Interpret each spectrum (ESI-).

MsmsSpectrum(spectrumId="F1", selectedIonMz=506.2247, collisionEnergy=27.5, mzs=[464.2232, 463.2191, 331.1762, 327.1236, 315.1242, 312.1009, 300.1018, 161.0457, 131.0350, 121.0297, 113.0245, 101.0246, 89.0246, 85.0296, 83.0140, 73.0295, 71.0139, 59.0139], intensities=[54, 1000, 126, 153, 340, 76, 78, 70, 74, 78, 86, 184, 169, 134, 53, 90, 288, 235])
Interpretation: Best ion formula, uncertain: C22H36NO12-.
Fragment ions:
463.2191 = C21H35O11- loss of HNCO
331.1762 = C16H27O7-
327.1236 = C19H19O5-
161.0457 = C6H9O5-
131.0350 = C5H7O4-
121.0297 = C7H5O2-
113.0245 = C5H5O3-
101.0246 = C4H5O3-
89.0246 = C3H5O3-
85.0296 = C4H5O2-
83.0140 = C4H3O2-
73.0295 = C3H5O2-
71.0139 = C3H3O2-
59.0139 = C2H3O2-

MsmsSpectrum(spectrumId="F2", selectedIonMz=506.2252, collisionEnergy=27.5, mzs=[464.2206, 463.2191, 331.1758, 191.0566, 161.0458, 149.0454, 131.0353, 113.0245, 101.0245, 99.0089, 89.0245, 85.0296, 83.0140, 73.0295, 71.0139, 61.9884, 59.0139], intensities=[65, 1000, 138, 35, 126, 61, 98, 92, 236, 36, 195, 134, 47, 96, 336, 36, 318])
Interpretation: Best ion formula, uncertain: C22H36NO12-.
Fragment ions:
463.2191 = C21H35O11- loss of HNCO
331.1758 = C16H27O7-
161.0458 = C6H9O5-
149.0454 = C5H9O5-
131.0353 = C5H7O4-
113.0245 = C5H5O3-
101.0245 = C4H5O3-
89.0245 = C3H5O3-
85.0296 = C4H5O2-
83.0140 = C4H3O2-
73.0295 = C3H5O2-
71.0139 = C3H3O2-
59.0139 = C2H3O2-

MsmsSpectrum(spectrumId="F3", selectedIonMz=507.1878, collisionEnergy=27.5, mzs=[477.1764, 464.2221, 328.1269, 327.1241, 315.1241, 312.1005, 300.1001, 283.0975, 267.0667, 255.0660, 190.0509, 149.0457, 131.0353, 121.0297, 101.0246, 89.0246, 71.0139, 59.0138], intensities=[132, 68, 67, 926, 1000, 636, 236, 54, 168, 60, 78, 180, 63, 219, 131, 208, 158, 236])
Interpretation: Tentatively Massonianoside D, COc1cc(C2Oc3c(O)cc(CCCO)cc3C2CO)ccc1OC1OC(CO)C(O)C(O)C1O or a related isomer (C25H32O11, [M-H]-). Likely class: 2-arylbenzofuran flavonoids.
Fragment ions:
477.1764 = C24H29O10- loss of CH2O
327.1241 = C19H19O5-
315.1241 = C18H19O5-
312.1005 = C18H16O5-•
300.1001 = C17H16O5-•
283.0975 = C17H15O4-
267.0667 = C16H11O4-
255.0660 = C15H11O4-
149.0457 = C5H9O5-
131.0353 = C5H7O4-
121.0297 = C7H5O2-
101.0246 = C4H5O3-
89.0246 = C3H5O3-
71.0139 = C3H3O2-
59.0138 = C2H3O2-

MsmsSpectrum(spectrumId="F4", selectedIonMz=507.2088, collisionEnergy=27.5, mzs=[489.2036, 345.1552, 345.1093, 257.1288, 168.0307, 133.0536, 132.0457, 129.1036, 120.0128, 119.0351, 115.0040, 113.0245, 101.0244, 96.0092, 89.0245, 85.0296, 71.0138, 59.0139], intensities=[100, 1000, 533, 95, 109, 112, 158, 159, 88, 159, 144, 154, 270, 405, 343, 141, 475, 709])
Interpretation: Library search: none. Ranked ion formulas (unconfirmed): C23H31N4O9-, score 0.08. Losses from the precursor: C6H10O5 to 345.1552. By mass alone: 129.1036 C6H13N2O-, 115.0040 C4H3O4-, 113.0245 C5H5O3-, 101.0244 C4H5O3-, 96.0092 C4H2NO2-, 89.0245 C3H5O3-, 85.0296 C4H5O2-, 71.0138 C3H3O2-, 59.0139 C2H3O2-. Possible markers: 113.0245 (hexuronic acid or hexose fragment), 89.0245 (lactate).

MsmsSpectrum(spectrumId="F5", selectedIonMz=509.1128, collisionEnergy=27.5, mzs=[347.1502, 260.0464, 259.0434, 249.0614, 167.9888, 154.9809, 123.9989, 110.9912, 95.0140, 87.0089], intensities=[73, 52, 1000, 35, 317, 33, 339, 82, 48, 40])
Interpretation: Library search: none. Ranked ion formulas (unconfirmed): C23H25O11S-, score 0.41.

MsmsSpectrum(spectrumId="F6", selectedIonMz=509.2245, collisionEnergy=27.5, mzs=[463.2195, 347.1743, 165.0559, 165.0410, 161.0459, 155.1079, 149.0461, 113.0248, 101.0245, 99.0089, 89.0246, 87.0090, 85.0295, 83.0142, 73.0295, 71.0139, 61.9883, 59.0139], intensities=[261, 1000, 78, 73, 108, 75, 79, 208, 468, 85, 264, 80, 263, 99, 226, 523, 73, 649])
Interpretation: The ion is C22H37O13-.
Fragment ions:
463.2195 = C21H35O11- loss of CH2O2
165.0559 = C9H9O3-
165.0410 = C5H9O6-
161.0459 = C6H9O5-
155.1079 = C9H15O2-
149.0461 = C5H9O5-
113.0248 = C5H5O3-
101.0245 = C4H5O3-
99.0089 = C4H3O3-
89.0246 = C3H5O3-
87.0090 = C3H3O3-
85.0295 = C4H5O2-
83.0142 = C4H3O2-
73.0295 = C3H5O2-
71.0139 = C3H3O2-
59.0139 = C2H3O2-

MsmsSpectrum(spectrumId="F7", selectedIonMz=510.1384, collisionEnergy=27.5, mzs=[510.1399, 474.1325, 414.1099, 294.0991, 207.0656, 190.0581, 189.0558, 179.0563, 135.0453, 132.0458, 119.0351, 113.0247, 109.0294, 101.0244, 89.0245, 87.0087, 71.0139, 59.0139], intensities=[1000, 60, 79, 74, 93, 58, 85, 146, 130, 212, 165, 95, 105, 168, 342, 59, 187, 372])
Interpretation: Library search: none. No formula scored well. By mass alone: 113.0247 C5H5O3-, 101.0244 C4H5O3-, 89.0245 C3H5O3-, 87.0087 C3H3O3-, 71.0139 C3H3O2-, 59.0139 C2H3O2-. Possible markers: 113.0247 (hexuronic acid or hexose fragment), 89.0245 (lactate).

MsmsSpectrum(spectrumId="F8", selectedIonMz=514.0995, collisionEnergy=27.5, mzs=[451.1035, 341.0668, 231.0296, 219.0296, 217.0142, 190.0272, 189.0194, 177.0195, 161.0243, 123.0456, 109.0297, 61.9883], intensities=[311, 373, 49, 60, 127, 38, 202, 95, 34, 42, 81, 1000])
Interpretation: Best ion formula, uncertain: C24H20NO12-.
Fragment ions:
341.0668 = C18H13O7-
231.0296 = C12H7O5-
219.0296 = C11H7O5-
177.0195 = C9H5O4-
123.0456 = C7H7O2-
109.0297 = C6H5O2-

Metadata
Species named by the depositors: Clematis chinensis
Acquired on: Q Exactive
Data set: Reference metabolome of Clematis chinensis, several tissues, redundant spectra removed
